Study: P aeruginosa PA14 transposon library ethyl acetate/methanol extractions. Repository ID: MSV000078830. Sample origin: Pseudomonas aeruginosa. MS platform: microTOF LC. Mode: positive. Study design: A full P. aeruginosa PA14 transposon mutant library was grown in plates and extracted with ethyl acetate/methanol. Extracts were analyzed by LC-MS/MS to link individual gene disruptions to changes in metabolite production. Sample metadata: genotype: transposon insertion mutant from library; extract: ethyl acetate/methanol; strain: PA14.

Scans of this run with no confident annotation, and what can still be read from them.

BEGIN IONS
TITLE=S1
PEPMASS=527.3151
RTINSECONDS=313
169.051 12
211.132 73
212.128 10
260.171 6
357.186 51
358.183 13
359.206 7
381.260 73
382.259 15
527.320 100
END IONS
Likely Rha-C10-C10, CCCCCCCC(CC(=O)O)OC(=O)CC(CCCCCCC)OC1OC(C)C(O)C(O)C1O or a close isomer (C26H48O9, [M+Na]+). Likely class: Fatty Acyls.
Peaks:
  527.320 = C26H48NaO9+ precursor
  381.260 = C20H38NaO5+
  169.051 = C8H9O4+
Ranked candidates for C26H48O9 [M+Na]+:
  Rha-C10-C10, CCCCCCCC(CC(=O)O)OC(=O)CC(CCCCCCC)OC1OC(C)C(O)C(O)C1O: 77%
  other: 23%

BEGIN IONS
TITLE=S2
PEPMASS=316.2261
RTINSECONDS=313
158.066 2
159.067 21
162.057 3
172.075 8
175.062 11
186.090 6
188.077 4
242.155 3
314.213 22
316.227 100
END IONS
Likely formula C20H29NO2 ([M+H]+, ion C20H30NO2+). Likely class: Quinolines and derivatives.
Peaks:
  316.227 = C20H30NO2+ precursor
  242.155 = C16H20NO+ loss of C4H10O
  186.090 = C12H12NO+
  172.075 = C11H10NO+
Ranked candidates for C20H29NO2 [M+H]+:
  1-hydroxy-2-undecylquinolin-4-one, CCCCCCCCCCCc1cc(=O)c2ccccc2n1O: 7%
  2-undecyl-1H-indole-4-carboxylic acid, CCCCCCCCCCCc1cc2c(C(=O)O)cccc2[nH]1: 6%
  other: 87%

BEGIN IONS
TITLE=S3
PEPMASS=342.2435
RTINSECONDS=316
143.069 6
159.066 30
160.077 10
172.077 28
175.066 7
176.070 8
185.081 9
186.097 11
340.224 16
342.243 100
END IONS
The ion is C22H32NO2+.

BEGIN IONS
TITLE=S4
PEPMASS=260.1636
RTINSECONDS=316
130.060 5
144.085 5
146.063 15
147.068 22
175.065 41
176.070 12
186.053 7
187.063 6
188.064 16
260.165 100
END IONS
Best ion formula, uncertain: C16H22NO2+. A better scan would help confirm this.

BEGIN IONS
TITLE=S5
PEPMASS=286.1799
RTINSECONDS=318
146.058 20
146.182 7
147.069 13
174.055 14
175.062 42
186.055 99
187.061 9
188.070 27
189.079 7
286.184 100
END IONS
Probably not a sample metabolite as such: calcium adduct ion, CaC15H29NNa+.

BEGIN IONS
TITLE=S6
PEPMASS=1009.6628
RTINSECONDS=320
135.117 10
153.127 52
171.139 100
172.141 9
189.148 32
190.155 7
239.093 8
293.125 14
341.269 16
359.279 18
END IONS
Best ion formula, uncertain: C52H97O18+.
Peaks:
  359.279 = C20H39O5+
  341.269 = C20H37O4+
  293.125 = C12H21O8+
  239.093 = C12H15O5+
  189.148 = C10H21O3+
  171.139 = C10H19O2+
  153.127 = C10H17O+
  135.117 = C10H15+
Ranked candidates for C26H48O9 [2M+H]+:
  Rha-C10-C10, CCCCCCCC(CC(=O)O)OC(=O)CC(CCCCCCC)OC1OC(C)C(O)C(O)C1O: 30%
  other: 70%

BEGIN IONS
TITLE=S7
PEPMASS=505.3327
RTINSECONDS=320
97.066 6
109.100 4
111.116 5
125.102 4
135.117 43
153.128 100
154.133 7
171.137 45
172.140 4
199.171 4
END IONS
Likely Rha-C10-C10, CCCCCCCC(CC(=O)O)OC(=O)CC(CCCCCCC)OC1OC(C)C(O)C(O)C1O or a close isomer (C26H48O9, [M+H]+). Likely class: Fatty Acyls.
Peaks:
  199.171 = C12H23O2+
  171.137 = C10H19O2+
  153.128 = C10H17O+
  135.117 = C10H15+
  111.116 = C8H15+
  97.066 = C6H9O+
Ranked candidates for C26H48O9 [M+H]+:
  Rha-C10-C10, CCCCCCCC(CC(=O)O)OC(=O)CC(CCCCCCC)OC1OC(C)C(O)C(O)C1O: 78%
  other: 22%

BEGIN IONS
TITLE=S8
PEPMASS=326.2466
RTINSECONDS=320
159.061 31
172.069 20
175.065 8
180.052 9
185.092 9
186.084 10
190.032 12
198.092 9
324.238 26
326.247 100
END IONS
Best ion formula, uncertain: C22H32NO+. A better scan would help confirm this.

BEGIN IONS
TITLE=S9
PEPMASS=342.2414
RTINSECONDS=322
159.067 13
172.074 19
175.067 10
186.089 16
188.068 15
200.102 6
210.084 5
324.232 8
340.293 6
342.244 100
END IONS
The ion is C22H32NO2+. A better scan would help confirm this.
Peaks:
  342.244 = C22H32NO2+ precursor
  324.232 = C22H30NO+ loss of H2O
  188.068 = C11H10NO2+
  186.089 = C12H12NO+
  172.074 = C11H10NO+

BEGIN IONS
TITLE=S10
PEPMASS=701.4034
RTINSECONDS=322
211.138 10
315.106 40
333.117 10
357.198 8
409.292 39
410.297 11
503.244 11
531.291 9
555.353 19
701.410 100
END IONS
[M+Na]+ of C34H62O13; a weak lead is CCCCCCCCCC(CC(=O)O)OC(=O)CC(CCCCCCC)OC1OC(C)C(O)C(O)C1OC1OC(C)C(O)C(O)C1O or something close to it. Likely class: Fatty Acyls. A better scan would help confirm this.
Ranked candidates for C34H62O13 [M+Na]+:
  CCCCCCCCCC(CC(=O)O)OC(=O)CC(CCCCCCC)OC1OC(C)C(O)C(O)C1OC1OC(C)C(O)C(O)C1O: 34%
  other: 66%

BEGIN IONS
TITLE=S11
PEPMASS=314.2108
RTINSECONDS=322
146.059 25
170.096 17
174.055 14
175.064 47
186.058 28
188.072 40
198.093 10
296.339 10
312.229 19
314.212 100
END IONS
Best ion formula, uncertain: C20H28NO2+. Likely class: Quinolines and derivatives.
Peaks:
  314.212 = C20H28NO2+ precursor
  198.093 = C13H12NO+
  188.072 = C11H10NO2+
  174.055 = C10H8NO2+
  170.096 = C12H12N+
  146.059 = C9H8NO+
Ranked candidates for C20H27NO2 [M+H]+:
  1-hydroxy-2-[(Z)-undec-4-enyl]quinolin-4-one, CCCCCCC=CCCCc1cc(=O)c2ccccc2n1O: 15%
  other: 85%

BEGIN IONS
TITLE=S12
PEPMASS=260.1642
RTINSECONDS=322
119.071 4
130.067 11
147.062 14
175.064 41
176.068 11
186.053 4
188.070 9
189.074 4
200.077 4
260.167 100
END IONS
Likely formula C16H21NO2 ([M+H]+, ion C16H22NO2+).
Peaks:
  260.167 = C16H22NO2+ precursor
  188.070 = C11H10NO2+ loss of C5H12
Ranked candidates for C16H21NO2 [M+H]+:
  2-heptyl-3-hydroxy-4(1H)-Quinolone, CCCCCCCc1nc2ccccc2c(O)c1O: 36%
  other: 64%

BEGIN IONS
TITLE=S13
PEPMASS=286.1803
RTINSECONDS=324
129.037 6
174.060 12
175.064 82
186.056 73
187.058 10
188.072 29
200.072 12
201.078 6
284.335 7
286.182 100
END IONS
Probably not a sample metabolite as such: calcium adduct ion, CaC15H29NNa+.

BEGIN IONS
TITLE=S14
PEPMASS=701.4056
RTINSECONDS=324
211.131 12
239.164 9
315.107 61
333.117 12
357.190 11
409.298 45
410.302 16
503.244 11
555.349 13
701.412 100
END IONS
[M+Na]+ of C34H62O13; a weak lead is CCCCCCCCCC(CC(=O)O)OC(=O)CC(CCCCCCC)OC1OC(C)C(O)C(O)C1OC1OC(C)C(O)C(O)C1O or something close to it. Likely class: Fatty Acyls.
Peaks:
  701.412 = C34H62NaO13+ precursor
  555.349 = C28H52NaO9+
  409.298 = C24H41O5+
Ranked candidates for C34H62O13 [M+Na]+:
  CCCCCCCCCC(CC(=O)O)OC(=O)CC(CCCCCCC)OC1OC(C)C(O)C(O)C1OC1OC(C)C(O)C(O)C1O: 38%
  other: 62%

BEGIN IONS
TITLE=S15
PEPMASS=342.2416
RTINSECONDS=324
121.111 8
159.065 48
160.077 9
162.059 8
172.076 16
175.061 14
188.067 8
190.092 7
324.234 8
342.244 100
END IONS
The ion is C22H32NO2+.

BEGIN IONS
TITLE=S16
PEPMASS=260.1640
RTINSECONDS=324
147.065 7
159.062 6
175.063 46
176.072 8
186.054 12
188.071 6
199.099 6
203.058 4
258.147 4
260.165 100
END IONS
Likely formula C16H21NO2 ([M+H]+, ion C16H22NO2+).
Peaks:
  260.165 = C16H22NO2+ precursor
  188.071 = C11H10NO2+ loss of C5H12
  176.072 = C10H10NO2+ loss of C6H12
Ranked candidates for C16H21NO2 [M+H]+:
  2-heptyl-3-hydroxy-4(1H)-Quinolone, CCCCCCCc1nc2ccccc2c(O)c1O: 37%
  other: 63%

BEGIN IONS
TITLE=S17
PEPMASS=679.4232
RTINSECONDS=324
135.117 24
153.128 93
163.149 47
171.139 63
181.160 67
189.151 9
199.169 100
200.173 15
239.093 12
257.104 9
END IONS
[M+H]+ of C34H62O13; a weak lead is CCCCCCCCCC(CC(=O)OC(CCCCCCC)CC(=O)O)OC1OC(C)C(O)C(O)C1OC1OC(C)C(O)C(O)C1O or something close to it. Likely class: Fatty Acyls.
Peaks:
  257.104 = C12H17O6+
  239.093 = C12H15O5+
  199.169 = C12H23O2+
  181.160 = C12H21O+
  171.139 = C10H19O2+
  163.149 = C12H19+
  153.128 = C10H17O+
  135.117 = C10H15+
Ranked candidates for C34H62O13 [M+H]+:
  CCCCCCCCCC(CC(=O)OC(CCCCCCC)CC(=O)O)OC1OC(C)C(O)C(O)C1OC1OC(C)C(O)C(O)C1O: 18%
  CCCCCCCCCC(CC(=O)O)OC(=O)CC(CCCCCCC)OC1OC(C)C(O)C(O)C1OC1OC(C)C(O)C(O)C1O: 14%
  other: 68%

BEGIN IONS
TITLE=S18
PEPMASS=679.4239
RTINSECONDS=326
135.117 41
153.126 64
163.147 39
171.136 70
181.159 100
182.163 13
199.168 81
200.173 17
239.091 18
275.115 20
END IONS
[M+H]+ of C34H62O13; a weak lead is CCCCCCCCCC(CC(=O)OC(CCCCCCC)CC(=O)O)OC1OC(C)C(O)C(O)C1OC1OC(C)C(O)C(O)C1O or something close to it. Likely class: Fatty Acyls.
Peaks:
  275.115 = C12H19O7+
  239.091 = C12H15O5+
  199.168 = C12H23O2+
  181.159 = C12H21O+
  171.136 = C10H19O2+
  163.147 = C12H19+
  153.126 = C10H17O+
  135.117 = C10H15+
Ranked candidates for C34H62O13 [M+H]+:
  CCCCCCCCCC(CC(=O)OC(CCCCCCC)CC(=O)O)OC1OC(C)C(O)C(O)C1OC1OC(C)C(O)C(O)C1O: 18%
  CCCCCCCCCC(CC(=O)O)OC(=O)CC(CCCCCCC)OC1OC(C)C(O)C(O)C1OC1OC(C)C(O)C(O)C1O: 14%
  other: 68%

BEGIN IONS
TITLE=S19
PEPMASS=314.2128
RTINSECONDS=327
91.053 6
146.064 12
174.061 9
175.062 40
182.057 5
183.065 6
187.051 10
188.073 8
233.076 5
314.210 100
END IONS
Best ion formula, uncertain: C20H28NO2+.

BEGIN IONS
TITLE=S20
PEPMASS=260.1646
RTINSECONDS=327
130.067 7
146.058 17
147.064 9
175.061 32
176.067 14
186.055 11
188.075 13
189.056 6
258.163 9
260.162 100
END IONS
Best ion formula, uncertain: C16H22NO2+. A better scan would help confirm this.

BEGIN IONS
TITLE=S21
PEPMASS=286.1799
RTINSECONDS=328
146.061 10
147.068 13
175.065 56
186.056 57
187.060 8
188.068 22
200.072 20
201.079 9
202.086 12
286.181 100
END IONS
Probably not a sample metabolite as such: calcium adduct ion, CaC15H29NNa+.

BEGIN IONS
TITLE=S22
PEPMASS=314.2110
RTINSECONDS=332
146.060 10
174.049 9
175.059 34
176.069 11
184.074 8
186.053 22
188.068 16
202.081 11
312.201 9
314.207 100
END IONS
Likely formula C20H27NO2 ([M+H]+, ion C20H28NO2+).

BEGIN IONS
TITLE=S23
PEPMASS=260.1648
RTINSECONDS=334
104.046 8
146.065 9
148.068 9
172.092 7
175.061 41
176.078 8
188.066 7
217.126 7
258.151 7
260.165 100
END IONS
Tentatively 2-heptyl-3-hydroxy-4(1H)-Quinolone, CCCCCCCc1nc2ccccc2c(O)c1O (C16H21NO2, [M+H]+).

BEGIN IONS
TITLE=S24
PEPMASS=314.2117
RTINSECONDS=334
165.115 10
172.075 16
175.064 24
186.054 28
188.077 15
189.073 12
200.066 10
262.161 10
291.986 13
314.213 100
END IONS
Best ion formula, uncertain: C20H28NO2+.
Peaks:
  314.213 = C20H28NO2+ precursor
  262.161 = C19H20N+ loss of CH8O2
  186.054 = C11H8NO2+
  172.075 = C11H10NO+

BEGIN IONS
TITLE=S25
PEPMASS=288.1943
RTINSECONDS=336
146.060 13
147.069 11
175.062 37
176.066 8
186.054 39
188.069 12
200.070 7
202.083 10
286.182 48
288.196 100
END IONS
The ion is C18H26NO2+.

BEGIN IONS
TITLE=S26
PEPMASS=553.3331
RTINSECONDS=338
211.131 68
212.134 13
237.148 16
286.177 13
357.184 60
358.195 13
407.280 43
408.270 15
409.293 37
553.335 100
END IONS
Likely formula C28H50O9 ([M+Na]+, ion C28H50NaO9+). Likely class: Fatty Acyls. A better scan would help confirm this.
Peaks:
  553.335 = C28H50NaO9+ precursor
  357.184 = C16H30NaO7+
Ranked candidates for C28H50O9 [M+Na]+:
  CCCCCCC=CCC(CC(=O)OC(CCCCCCC)CC(=O)O)OC1OC(C)C(O)C(O)C1O: 11%
  CCCCCCCC=CC(CC(=O)O)OC(=O)CC(CCCCCCC)OC1OC(C)C(O)C(O)C1O (in silico): 10%
  other: 79%

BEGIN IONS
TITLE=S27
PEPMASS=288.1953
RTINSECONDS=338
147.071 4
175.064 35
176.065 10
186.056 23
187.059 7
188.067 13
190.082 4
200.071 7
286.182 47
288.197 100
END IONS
Best ion formula, uncertain: C18H26NO2+. A better scan would help confirm this.

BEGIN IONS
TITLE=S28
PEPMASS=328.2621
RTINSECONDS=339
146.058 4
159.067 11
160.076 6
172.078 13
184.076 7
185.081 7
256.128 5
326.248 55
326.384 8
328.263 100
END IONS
Best ion formula, uncertain: C22H34NO+. A better scan would help confirm this.

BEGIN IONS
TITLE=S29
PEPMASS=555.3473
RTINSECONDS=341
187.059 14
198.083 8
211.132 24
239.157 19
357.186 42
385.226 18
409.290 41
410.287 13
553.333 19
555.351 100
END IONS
Best ion formula, uncertain: C28H52NaO9+. A better scan would help confirm this.
Peaks:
  555.351 = C28H52NaO9+ precursor
  409.290 = C22H42NaO5+
  385.226 = C20H33O7+
Ranked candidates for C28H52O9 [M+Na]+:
  CCCCCCCCCC(CC(=O)O)OC(=O)CC(CCCCCCC)OC1OC(C)C(O)C(O)C1O: 26%
  CCCCCCCCCC(CC(=O)OC(CCCCCCC)CC(=O)O)OC1OC(C)C(O)C(O)C1O: 9%
  other: 65%

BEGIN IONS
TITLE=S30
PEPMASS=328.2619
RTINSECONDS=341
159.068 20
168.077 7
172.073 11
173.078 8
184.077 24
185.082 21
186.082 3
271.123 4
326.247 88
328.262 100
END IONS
The ion is C22H34NO+.

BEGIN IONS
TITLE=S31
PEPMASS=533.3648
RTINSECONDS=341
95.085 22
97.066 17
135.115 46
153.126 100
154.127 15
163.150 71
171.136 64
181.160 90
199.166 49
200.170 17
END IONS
[M+H]+ of C28H52O9; a weak lead is CCCCCCCCCC(CC(=O)OC(CCCCCCC)CC(=O)O)OC1OC(C)C(O)C(O)C1O or something close to it. Likely class: Fatty Acyls. A better scan would help confirm this.
Peaks:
  181.160 = C12H21O+
  171.136 = C10H19O2+
  153.126 = C10H17O+
  135.115 = C10H15+
  97.066 = C6H9O+
  95.085 = C7H11+
Ranked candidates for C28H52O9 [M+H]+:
  CCCCCCCCCC(CC(=O)OC(CCCCCCC)CC(=O)O)OC1OC(C)C(O)C(O)C1O: 24%
  CCCCCCCCCC(CC(=O)O)OC(=O)CC(CCCCCCC)OC1OC(C)C(O)C(O)C1O: 17%
  other: 59%

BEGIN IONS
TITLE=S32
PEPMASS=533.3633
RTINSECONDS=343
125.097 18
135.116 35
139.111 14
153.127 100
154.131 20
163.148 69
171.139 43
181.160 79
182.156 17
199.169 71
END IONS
[M+H]+ of C28H52O9; a weak lead is CCCCCCCCCC(CC(=O)OC(CCCCCCC)CC(=O)O)OC1OC(C)C(O)C(O)C1O or something close to it. Likely class: Fatty Acyls.
Peaks:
  199.169 = C12H23O2+
  181.160 = C12H21O+
  171.139 = C10H19O2+
  163.148 = C12H19+
  153.127 = C10H17O+
  139.111 = C9H15O+
  135.116 = C10H15+
  125.097 = C8H13O+
Ranked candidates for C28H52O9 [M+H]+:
  CCCCCCCCCC(CC(=O)OC(CCCCCCC)CC(=O)O)OC1OC(C)C(O)C(O)C1O: 26%
  CCCCCCCCCC(CC(=O)O)OC(=O)CC(CCCCCCC)OC1OC(C)C(O)C(O)C1O: 18%
  other: 56%

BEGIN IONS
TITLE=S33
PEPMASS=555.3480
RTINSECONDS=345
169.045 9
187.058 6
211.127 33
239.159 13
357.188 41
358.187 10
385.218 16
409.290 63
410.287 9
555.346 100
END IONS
[M+Na]+ of C28H52O9; a weak lead is CCCCCCCCCC(CC(=O)O)OC(=O)CC(CCCCCCC)OC1OC(C)C(O)C(O)C1O or something close to it. Likely class: Fatty Acyls.
Peaks:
  555.346 = C28H52NaO9+ precursor
  409.290 = C22H42NaO5+
  239.159 = C12H24NaO3+
Ranked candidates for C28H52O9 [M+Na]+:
  CCCCCCCCCC(CC(=O)O)OC(=O)CC(CCCCCCC)OC1OC(C)C(O)C(O)C1O: 33%
  CCCCCCCCCC(CC(=O)OC(CCCCCCC)CC(=O)O)OC1OC(C)C(O)C(O)C1O: 13%
  other: 54%

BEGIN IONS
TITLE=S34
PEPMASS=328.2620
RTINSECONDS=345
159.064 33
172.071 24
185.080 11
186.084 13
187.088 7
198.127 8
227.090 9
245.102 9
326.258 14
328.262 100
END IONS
Best ion formula, uncertain: C22H34NO+. A better scan would help confirm this.
